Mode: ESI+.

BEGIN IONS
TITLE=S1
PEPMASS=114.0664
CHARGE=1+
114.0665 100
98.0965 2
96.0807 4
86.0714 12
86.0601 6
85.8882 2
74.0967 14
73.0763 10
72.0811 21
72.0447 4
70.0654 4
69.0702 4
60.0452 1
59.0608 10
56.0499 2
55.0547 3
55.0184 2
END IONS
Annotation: Best ion formula, uncertain: C4H8N3O+. This spectrum alone may not be enough to confirm it. Observed at 348 s.

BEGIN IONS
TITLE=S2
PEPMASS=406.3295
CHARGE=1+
406.3295 100 precursor
403.4046 3
395.0211 3
389.3414 12
361.3278 17
360.3239 85 C22H43NNaO+ (loss of CH2O2)
325.2807 4
268.9426 3
250.1779 12 C13H25NNaO2+ (loss of C10H20O)
165.0913 6 C10H13O2+
164.9846 4
163.9119 3
154.1229 6 C9H16NO+
125.0602 8 C7H9O2+
123.1168 3
119.0859 4 C9H11+
109.1014 13 C8H13+
109.0649 3
99.0441 5 C5H7O2+
95.0856 20 C7H11+
93.0698 3
89.0597 3
85.1012 4 C6H13+
83.0857 7 C6H11+
81.0701 18 C6H9+
81.0187 13
71.0859 14 C5H11+
69.0702 13 C5H9+
67.0546 6 C5H7+
57.0704 19 C4H9+
55.0547 5 C4H7+
END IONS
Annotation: Best ion formula, uncertain: C23H45NNaO3+. Observed at 349 s.
Ranked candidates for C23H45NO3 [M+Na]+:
- 0.16 Serinolamide A, CCCCCCCCCCCCCC=CCCC(=O)N(C)C(CO)COC
- 0.84 not listed

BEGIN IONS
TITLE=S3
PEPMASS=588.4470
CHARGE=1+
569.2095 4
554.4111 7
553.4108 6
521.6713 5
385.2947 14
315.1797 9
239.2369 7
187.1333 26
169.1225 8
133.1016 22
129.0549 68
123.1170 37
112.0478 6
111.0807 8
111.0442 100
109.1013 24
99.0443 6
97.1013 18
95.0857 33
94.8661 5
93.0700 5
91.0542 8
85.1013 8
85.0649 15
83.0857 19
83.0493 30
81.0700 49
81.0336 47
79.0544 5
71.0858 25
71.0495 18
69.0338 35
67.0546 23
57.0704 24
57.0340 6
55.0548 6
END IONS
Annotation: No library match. Formula candidates: C32H62NO8+, score 0.84. If right, neutral C32H58O8, [M+NH4]+. Under C32H62NO8+: assigned ions: 553.4108 C32H57O7+, 385.2947 C22H41O5+, 315.1797 C16H27O6+, 239.2369 C16H31O+, 187.1333 C10H19O3+, 169.1225 C10H17O2+, 133.1016 C10H13+, 129.0549 C6H9O3+, 123.1170 C9H15+, 111.0807 C7H11O+, 111.0442 C6H7O2+, 109.1013 C8H13+, 99.0443 C5H7O2+, 97.1013 C7H13+, 95.0857 C7H11+, 93.0700 C7H9+, 91.0542 C7H7+, 85.1013 C6H13+, 85.0649 C5H9O+, 83.0857 C6H11+, 83.0493 C5H7O+, 81.0700 C6H9+, 81.0336 C5H5O+, 79.0544 C6H7+, 71.0858 C5H11+, 71.0495 C4H7O+, 69.0338 C4H5O+, 67.0546 C5H7+, 57.0704 C4H9+, 57.0340 C3H5O+, 55.0548 C4H7+. Observed at 352 s.

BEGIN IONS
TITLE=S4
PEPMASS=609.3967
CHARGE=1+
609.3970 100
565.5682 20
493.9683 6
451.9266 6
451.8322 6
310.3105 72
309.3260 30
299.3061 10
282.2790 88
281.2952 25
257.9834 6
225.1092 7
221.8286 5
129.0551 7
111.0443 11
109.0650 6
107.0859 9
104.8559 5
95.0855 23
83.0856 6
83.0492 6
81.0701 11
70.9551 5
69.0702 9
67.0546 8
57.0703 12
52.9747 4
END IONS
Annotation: Composition C32H58NaO9+; not identified further. Another ion of the same compound would help confirm this. Some main peaks are unassigned, so the spectrum may be mixed. Observed at 353 s.

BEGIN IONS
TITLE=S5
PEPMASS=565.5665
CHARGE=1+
565.5659 6 precursor
328.3408 5
327.3370 19 C20H43N2O+
311.3141 19
310.3106 84 C20H40NO+
309.3265 31 C20H41N2+
300.3089 3
299.3058 23 C18H39N2O+
283.2827 18
282.2792 100 C18H36NO+
281.2951 29 C18H37N2+
135.1170 1
111.0443 5 C6H7O2+
109.1015 1
95.0856 2
81.0701 3
71.0858 1
69.0702 1
67.0546 3
61.0764 2
57.0704 2
END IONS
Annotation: Likely N-[2-(hexadecanoylamino)ethyl]octadecanamide, CCCCCCCCCCCCCCCCCC(=O)NCCNC(=O)CCCCCCCCCCCCCCC or a close isomer (C36H72N2O2, [M+H]+). Likely class: Fatty Acyls. Observed at 353 s.
Ranked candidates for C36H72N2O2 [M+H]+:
- 0.73 N-[2-(hexadecanoylamino)ethyl]octadecanamide, CCCCCCCCCCCCCCCCCC(=O)NCCNC(=O)CCCCCCCCCCCCCCC
- 0.27 not listed

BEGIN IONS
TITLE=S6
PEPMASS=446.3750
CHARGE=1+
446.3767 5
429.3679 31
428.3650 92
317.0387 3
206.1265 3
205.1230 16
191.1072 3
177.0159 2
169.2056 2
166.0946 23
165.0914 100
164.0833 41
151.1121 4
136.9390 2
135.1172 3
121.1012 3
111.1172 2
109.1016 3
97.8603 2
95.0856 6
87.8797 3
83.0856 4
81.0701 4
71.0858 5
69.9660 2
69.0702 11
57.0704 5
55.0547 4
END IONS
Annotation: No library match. Formula candidates: C27H48N3O2+, score 0.82. If right, neutral C27H47N3O2, [M+H]+. Under C27H48N3O2+: main product ions: 428.3650 C27H46N3O+, 205.1230 C13H17O2+, 165.0914 C10H13O2+, 151.1121 C10H15O+, 95.0856 C7H11+, 83.0856 C6H11+, 71.0858 C5H11+, 69.0702 C5H9+, 57.0704 C4H9+, 55.0547 C4H7+. Neutral losses: H2O to 428.3650. Observed at 355 s.

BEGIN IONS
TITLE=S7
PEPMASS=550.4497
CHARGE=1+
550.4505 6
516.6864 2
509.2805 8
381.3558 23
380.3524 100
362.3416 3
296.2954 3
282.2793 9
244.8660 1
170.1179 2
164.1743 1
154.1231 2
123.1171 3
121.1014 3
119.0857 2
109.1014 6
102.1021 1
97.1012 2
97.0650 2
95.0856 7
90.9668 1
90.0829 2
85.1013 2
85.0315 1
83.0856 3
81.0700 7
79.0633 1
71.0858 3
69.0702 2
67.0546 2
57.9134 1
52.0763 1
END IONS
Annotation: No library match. No formula scored well. Fragments with one fitting formula: 109.1014 C8H13+, 95.0856 C7H11+, 81.0700 C6H9+. Observed at 356 s.

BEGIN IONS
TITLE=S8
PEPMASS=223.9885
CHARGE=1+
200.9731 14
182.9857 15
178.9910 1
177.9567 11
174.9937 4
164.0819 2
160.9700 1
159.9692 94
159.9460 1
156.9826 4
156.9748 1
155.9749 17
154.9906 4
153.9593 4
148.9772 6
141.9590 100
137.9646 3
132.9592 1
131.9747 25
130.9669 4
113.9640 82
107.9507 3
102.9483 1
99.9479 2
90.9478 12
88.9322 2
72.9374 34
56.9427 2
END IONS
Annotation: Likely inorganic or metal-containing ion. Observed at 357 s.

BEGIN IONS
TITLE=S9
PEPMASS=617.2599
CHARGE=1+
611.3026 2
584.2637 2
302.1028 2
300.1428 21
299.1393 100 C17H19N2O3+
298.1272 6
297.1235 27 C17H17N2O3+
288.1431 2
287.1376 3
286.1317 13 C16H18N2O3+•
255.1130 2
240.1252 1
238.1092 2
227.1183 3
217.1434 2
139.1121 3
129.0550 6 C6H9O3+
129.0107 2
123.1174 2
121.1014 2
111.0442 17 C6H7O2+
109.1013 3
97.1012 2
95.0856 6 C7H11+
85.1013 2
83.0857 2
83.0494 3
81.0700 2
81.0337 2
79.0545 2
71.0858 2
69.0702 3
69.0337 6 C4H5O+
67.0546 2
57.0704 3
55.0548 2
END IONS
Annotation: Best ion formula, uncertain: C33H37N4O8+. Likely class: Tetrapyrroles and derivatives. Observed at 358 s.

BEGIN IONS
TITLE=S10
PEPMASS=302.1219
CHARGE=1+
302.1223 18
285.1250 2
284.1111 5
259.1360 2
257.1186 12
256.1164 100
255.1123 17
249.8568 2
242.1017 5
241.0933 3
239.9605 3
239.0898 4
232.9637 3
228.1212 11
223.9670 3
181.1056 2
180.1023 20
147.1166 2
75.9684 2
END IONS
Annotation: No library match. Formula candidates: C17H20NO2S+, score 0.34. Neutral losses: CH2O2 to 256.1164, C2H2O3 to 228.1212. Observed at 358 s.

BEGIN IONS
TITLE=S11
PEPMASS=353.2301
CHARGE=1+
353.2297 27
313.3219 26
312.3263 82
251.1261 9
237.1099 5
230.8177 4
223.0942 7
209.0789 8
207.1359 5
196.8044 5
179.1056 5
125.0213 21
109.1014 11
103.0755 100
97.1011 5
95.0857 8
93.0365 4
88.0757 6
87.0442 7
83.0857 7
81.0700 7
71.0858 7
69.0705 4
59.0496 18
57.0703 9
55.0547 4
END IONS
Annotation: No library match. No formula scored well. Fragments with one fitting formula: 109.1014 C8H13+, 103.0755 C5H11O2+, 97.1011 C7H13+, 95.0857 C7H11+, 88.0757 C4H10NO+, 87.0442 C4H7O2+, 83.0857 C6H11+, 81.0700 C6H9+, 71.0858 C5H11+, 59.0496 C3H7O+, 57.0703 C4H9+. Observed at 359 s.

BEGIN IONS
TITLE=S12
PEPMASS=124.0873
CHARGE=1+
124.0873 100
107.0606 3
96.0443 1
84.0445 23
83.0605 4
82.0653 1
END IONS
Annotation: Likely formula C6H9N3 ([M+H]+, ion C6H10N3+). Observed at 360 s.

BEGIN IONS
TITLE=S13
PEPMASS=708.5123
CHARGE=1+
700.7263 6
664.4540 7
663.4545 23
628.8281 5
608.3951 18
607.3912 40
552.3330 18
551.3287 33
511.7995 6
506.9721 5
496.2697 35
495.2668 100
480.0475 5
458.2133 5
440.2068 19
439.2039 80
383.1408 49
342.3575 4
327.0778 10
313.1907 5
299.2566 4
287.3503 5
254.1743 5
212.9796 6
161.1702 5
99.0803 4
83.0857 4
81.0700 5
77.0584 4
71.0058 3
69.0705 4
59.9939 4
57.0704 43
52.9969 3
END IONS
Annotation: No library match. Formula candidates: C44H71NO4P+, score 0.13. Neutral losses: C2H7N to 663.4545. Fragments with one fitting formula: 57.0704 C4H9+. Observed at 361 s.

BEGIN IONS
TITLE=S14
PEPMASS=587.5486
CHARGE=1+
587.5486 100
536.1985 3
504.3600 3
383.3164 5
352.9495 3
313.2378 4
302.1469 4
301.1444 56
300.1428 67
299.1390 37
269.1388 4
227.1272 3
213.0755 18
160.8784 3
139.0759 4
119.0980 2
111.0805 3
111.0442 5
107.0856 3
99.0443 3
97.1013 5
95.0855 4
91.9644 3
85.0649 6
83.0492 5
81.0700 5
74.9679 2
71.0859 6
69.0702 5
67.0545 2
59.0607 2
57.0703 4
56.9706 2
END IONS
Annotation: Composition C36H72N2NaO2+; not identified further. Another ion of the same compound would help confirm this. Observed at 361 s.

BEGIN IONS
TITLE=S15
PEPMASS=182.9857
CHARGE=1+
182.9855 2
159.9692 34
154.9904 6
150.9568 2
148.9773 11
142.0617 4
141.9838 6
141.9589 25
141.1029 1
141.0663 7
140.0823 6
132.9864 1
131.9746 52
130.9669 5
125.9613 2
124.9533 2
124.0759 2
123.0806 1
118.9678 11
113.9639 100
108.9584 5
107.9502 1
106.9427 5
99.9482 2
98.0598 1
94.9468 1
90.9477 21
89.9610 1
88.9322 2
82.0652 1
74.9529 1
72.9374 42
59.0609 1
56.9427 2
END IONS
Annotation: Likely inorganic or metal-containing ion. Observed at 362 s.

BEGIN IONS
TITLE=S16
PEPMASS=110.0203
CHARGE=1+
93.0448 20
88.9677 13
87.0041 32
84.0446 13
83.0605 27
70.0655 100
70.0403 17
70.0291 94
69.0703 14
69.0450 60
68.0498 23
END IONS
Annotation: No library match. No formula scored well. Fragments with one fitting formula: 70.0291 C3H4NO+. Observed at 362 s.

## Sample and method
Organism: Mus musculus
Acquired on: Q Exactive
Study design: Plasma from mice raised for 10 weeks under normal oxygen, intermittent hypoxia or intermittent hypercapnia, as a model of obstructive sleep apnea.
Sample: time: 10 weeks; material: blood plasma
Dataset: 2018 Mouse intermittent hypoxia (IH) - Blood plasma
Tags: intermittent hypoxia, Blood plasma
